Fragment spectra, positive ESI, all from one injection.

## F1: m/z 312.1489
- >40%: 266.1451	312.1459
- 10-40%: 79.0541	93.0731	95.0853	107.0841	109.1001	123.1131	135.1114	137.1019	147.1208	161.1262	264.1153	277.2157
Losses from the precursor: CH2O2 to 266.1451. Fragments with one fitting formula: 79.0541 C6H7+. Eluted at 5.1 min.

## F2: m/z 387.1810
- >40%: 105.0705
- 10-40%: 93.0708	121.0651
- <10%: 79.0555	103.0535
[M+H]+ of C22H26O6; best candidate, uncertain: Cc1ccc(C2OC3COC(c4ccc(C)cc4)OC3C(C(O)CO)O2)cc1. Eluted at 5.2 min.
Peak assignments: 121.0651 C8H9O+ | 105.0705 C8H9+ | 103.0535 C8H7+ | 93.0708 C7H9+ | 79.0555 C6H7+
Ranked candidates for C22H26O6 [M+H]+: Cc1ccc(C2OC3COC(c4ccc(C)cc4)OC3C(C(O)CO)O2)cc1 (0.50) | Cc1ccc(C2OCC(C3OC(c4ccc(C)cc4)OC3C(O)CO)O2)cc1 (0.05) | Cc1ccc(C2OCC(C(O)C(O)C3COC(c4ccc(C)cc4)O3)O2)cc1 (0.04) | none of these (0.41)

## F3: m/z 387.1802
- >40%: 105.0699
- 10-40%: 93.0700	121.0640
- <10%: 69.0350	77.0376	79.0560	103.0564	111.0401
Ion C22H27O6+, likely [M+H]+ of C22H26O6; structure open. Eluted at 5.4 min.
Peak assignments: 121.0640 C8H9O+ | 105.0699 C8H9+ | 93.0700 C7H9+ | 77.0376 C6H5+
Ranked candidates for C22H26O6 [M+H]+: Cc1ccc(C2OC3COC(c4ccc(C)cc4)OC3C(C(O)CO)O2)cc1 (0.51) | Cc1ccc(C2OCC(C3OC(c4ccc(C)cc4)OC3C(O)CO)O2)cc1 (0.05) | Cc1ccc(C2OCC(C(O)C(O)C3COC(c4ccc(C)cc4)O3)O2)cc1 (0.04) | none of these (0.40)

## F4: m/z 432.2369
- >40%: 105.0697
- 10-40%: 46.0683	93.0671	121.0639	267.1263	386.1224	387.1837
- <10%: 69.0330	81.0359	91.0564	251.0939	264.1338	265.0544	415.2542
Ion formula probably C24H34NO6+. Eluted at 5.2 min.
Peak assignments: 387.1837 C22H27O6+ (C2H7N lost) | 267.1263 C17H17NO2+• | 251.0939 C13H15O5+ | 121.0639 C8H9O+ | 105.0697 C8H9+ | 69.0330 C4H5O+

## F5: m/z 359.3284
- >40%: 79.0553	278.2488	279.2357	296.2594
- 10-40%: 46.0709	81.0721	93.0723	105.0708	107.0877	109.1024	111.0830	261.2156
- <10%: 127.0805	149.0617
Fragments with one fitting formula: 109.1024 C8H13+, 105.0708 C8H9+, 79.0553 C6H7+. Candidate ion formulas, none certain: C20H43N2O3+ 0.26. Eluted at 5.3 min.

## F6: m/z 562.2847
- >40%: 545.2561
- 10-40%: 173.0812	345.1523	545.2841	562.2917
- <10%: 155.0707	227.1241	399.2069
Losses from the precursor: NH3 to 545.2561. Eluted at 5.2 min.

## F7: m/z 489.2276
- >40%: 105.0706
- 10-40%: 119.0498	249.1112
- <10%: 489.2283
Fragments with one fitting formula: 105.0706 C8H9+. Candidate ion formulas, none certain: C30H33O6+ 0.33. Eluted at 5.5 min.

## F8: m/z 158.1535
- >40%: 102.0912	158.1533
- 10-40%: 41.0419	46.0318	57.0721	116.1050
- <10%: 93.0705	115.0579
Ion formula probably C9H20NO+. This spectrum alone may not be enough to confirm it. Eluted at 5.2 min.

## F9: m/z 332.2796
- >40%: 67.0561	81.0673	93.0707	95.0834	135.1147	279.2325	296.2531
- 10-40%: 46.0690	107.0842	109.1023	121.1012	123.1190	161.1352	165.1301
Ion formula probably C18H38NO4+. Eluted at 5.2 min.

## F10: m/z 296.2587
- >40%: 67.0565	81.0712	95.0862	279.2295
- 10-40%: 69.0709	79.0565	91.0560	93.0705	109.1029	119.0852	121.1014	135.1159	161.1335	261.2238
The ion is C18H34NO2+. Eluted at 5.3 min.
Peak assignments: 261.2238 C18H29O+ (H2O + NH3 lost) | 161.1335 C12H17+ | 135.1159 C10H15+ | 121.1014 C9H13+ | 119.0852 C9H11+ | 95.0862 C7H11+ | 93.0705 C7H9+ | 81.0712 C6H9+ | 69.0709 C5H9+

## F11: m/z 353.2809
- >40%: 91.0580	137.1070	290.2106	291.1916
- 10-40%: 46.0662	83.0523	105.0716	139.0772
Ion formula probably C20H37N2O3+. Eluted at 5.1 min.

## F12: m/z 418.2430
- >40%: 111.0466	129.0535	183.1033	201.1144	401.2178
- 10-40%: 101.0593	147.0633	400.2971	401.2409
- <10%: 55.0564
The ion is C20H36NO8+. Eluted at 5.3 min.
Peak assignments: 401.2409 C20H35NO7+• | 401.2178 C20H33O8+ (NH3 lost) | 201.1144 C13H15NO+• | 183.1033 C10H15O3+ | 101.0593 C5H9O2+

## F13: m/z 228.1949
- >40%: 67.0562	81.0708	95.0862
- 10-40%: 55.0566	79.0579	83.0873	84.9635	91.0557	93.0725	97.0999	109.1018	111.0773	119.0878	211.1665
Ion formula probably C13H26NO2+. Some main peaks are unassigned, so the spectrum may be mixed. Eluted at 5.0 min.

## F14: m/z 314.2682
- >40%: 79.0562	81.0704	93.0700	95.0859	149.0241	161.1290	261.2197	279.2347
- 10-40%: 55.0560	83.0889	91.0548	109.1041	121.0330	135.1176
The ion is C18H36NO3+. This scan alone may not settle the call. Eluted at 5.4 min.

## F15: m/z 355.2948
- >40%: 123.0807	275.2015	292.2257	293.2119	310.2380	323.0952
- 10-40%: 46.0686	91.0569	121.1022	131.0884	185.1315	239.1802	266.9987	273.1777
Losses from the precursor: C2H7N to 310.2380. Fragments with one fitting formula: 121.1022 C9H13+. Candidate ion formulas, none certain: C20H39N2O3+ 0.20. Eluted at 5.3 min.

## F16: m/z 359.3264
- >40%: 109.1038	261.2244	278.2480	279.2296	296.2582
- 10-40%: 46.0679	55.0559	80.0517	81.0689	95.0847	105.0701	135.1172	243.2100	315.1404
Fragments with one fitting formula: 135.1172 C10H15+, 105.0701 C8H9+. Eluted at 5.3 min.

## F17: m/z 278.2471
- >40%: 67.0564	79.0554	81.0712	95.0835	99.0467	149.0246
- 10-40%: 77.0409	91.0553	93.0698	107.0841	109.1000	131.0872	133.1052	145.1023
The ion is C18H32NO+. Eluted at 5.3 min.

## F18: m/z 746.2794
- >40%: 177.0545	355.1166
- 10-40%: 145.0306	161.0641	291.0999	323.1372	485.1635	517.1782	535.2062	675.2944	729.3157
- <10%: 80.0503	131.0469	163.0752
The ion is C40H44NO13+. This scan alone may not settle the call. Eluted at 5.2 min.
Peak assignments: 535.2062 C26H33NO11+• | 355.1166 C20H19O6+ | 323.1372 C16H21NO6+• | 177.0545 C10H9O3+ | 163.0752 C10H11O2+

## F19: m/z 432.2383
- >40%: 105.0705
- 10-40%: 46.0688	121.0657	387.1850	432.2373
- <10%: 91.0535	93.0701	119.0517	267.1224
Ion formula probably C24H34NO6+. Eluted at 5.4 min.
Peak assignments: 432.2373 precursor | 267.1224 C14H19O5+ | 121.0657 C8H9O+ | 105.0705 C8H9+ | 93.0701 C7H9+ | 91.0535 C7H7+

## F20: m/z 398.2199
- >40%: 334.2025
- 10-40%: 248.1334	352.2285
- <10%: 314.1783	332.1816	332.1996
Losses from the precursor: CH2O2 + H2O to 334.2025. Eluted at 5.3 min.

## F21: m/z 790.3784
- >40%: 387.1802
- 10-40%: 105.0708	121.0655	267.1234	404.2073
Ion C44H56NO12+, likely [2M+NH4]+ of C22H26O6; structure open. Another ion of the same compound would help confirm this. Eluted at 5.4 min.
Peak assignments: 404.2073 C22H30NO6+ | 387.1802 C22H27O6+ | 267.1234 C14H19O5+ | 121.0655 C8H9O+ | 105.0708 C8H9+

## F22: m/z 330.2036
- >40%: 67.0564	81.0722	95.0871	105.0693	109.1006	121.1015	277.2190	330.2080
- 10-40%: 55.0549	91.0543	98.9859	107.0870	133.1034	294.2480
Fragments with one fitting formula: 121.1015 C9H13+, 107.0870 C8H11+, 91.0543 C7H7+, 55.0549 C4H7+. Possible markers: 91.0543 (benzyl or tropylium). Eluted at 5.2 min.

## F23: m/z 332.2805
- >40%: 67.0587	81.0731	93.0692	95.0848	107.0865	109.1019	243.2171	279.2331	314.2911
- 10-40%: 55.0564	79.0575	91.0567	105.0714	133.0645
Ion C18H38NO4+, likely [M+NH4]+ of C18H34O4; structure open. Eluted at 5.0 min.
Peak assignments: 279.2331 C18H31O2+ (2 H2O + NH3 lost) | 133.0645 C9H9O+ | 109.1019 C8H13+ | 107.0865 C8H11+ | 95.0848 C7H11+ | 93.0692 C7H9+

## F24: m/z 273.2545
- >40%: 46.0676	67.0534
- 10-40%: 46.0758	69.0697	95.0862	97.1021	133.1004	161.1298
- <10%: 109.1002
Fragments with one fitting formula: 97.1021 C7H13+, 95.0862 C7H11+, 69.0697 C5H9+. Eluted at 5.1 min.

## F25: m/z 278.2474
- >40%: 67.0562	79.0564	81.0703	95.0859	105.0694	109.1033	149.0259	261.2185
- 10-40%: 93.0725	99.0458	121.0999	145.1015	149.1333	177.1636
The ion is C18H32NO+. Eluted at 5.3 min.

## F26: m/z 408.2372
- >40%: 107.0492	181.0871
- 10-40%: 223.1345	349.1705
Ion formula probably C22H34NO6+. Eluted at 5.0 min.
Peak assignments: 223.1345 C13H19O3+ | 181.0871 C10H13O3+ | 107.0492 C7H7O+

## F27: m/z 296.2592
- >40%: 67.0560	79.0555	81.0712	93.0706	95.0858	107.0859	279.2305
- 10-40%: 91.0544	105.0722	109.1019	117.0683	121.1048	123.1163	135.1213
The ion is C18H34NO2+. Eluted at 5.2 min.
Peak assignments: 279.2305 C18H31O2+ (NH3 lost) | 123.1163 C9H15+ | 109.1019 C8H13+ | 107.0859 C8H11+ | 95.0858 C7H11+ | 93.0706 C7H9+ | 91.0544 C7H7+ | 81.0712 C6H9+ | 79.0555 C6H7+

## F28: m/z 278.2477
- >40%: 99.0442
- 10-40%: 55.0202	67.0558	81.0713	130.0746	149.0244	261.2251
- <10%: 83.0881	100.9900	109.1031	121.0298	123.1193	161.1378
The ion is C18H32NO+. This scan alone may not settle the call. Some main peaks are unassigned, so the spectrum may be mixed. Eluted at 5.0 min.

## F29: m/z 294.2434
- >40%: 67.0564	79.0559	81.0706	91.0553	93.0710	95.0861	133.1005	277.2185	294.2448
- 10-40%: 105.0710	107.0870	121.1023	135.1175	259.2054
The ion is C18H32NO2+. This scan alone may not settle the call. Eluted at 5.3 min.
Peak assignments: 294.2448 precursor | 277.2185 C18H29O2+ (NH3 lost) | 259.2054 C18H27O+ (H2O + NH3 lost) | 135.1175 C10H15+ | 133.1005 C10H13+ | 121.1023 C9H13+ | 107.0870 C8H11+ | 105.0710 C8H9+ | 95.0861 C7H11+ | 93.0710 C7H9+ | 91.0553 C7H7+ | 81.0706 C6H9+

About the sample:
Source given for the study: unidentified soil organisms
Instrument: TripleTOF 5600
Sample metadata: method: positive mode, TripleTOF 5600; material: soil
Data set: Nitrogen deposition soil samples
Tags: untargeted soil metabolomics
Accession: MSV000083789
